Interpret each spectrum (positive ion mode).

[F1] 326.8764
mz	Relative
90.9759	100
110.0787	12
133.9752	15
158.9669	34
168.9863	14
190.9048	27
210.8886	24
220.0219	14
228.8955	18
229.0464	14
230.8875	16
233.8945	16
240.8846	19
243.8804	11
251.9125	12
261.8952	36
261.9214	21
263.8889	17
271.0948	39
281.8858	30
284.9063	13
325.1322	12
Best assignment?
Likely inorganic or metal-containing ion. A better scan would help confirm this. Estimated probability 0.75. Eluted at 814 s.

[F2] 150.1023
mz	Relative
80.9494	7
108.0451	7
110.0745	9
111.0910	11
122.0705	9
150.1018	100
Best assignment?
C8H12N3+; most likely C8H11N3 as [M+H]+. No structure assigned. Eluted at 815 s.

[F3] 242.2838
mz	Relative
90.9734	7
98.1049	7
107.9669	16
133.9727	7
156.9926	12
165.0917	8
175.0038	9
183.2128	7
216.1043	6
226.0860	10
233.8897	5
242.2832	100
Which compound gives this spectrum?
Ion formula probably C16H36N+. Eluted at 815 s.

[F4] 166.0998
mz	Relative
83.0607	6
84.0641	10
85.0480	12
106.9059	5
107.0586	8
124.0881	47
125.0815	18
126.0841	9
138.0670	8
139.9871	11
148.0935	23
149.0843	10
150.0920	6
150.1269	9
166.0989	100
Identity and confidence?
Mass differences fit C2H2O to 124.0881. Eluted at 817 s.

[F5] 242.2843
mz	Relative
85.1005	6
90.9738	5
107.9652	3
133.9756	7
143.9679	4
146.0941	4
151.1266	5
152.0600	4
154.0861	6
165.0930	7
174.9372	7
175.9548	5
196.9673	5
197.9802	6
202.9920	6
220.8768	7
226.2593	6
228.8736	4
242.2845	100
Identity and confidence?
Ion formula probably C16H36N+. Eluted at 817 s.

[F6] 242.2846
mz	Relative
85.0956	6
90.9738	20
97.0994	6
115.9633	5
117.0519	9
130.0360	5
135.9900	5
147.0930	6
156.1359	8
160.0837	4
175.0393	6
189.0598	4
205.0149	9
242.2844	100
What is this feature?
Ion formula probably C16H36N+. Eluted at 818 s.

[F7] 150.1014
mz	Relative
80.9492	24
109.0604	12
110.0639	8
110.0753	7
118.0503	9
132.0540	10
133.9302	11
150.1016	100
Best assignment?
Ion formula probably C8H12N3+. A better scan would help confirm this. Eluted at 819 s.

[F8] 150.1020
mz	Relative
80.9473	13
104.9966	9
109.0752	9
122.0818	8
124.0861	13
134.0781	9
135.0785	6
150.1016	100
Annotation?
Composition C8H12N3+; not identified further. A better scan would help confirm this. Eluted at 821 s.

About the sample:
Sample origin: Citrus sinensis
Mass spectrometer: maXis 4G
Preparation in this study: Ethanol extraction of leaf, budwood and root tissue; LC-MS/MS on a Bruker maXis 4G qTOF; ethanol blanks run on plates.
Sample metadata: extract: ethanol; genotype: rootstock Swingle; health: Survivor; setting: orchard grove; strain: Hamlin scion; material: Leaf; disease rating: 1
Dataset: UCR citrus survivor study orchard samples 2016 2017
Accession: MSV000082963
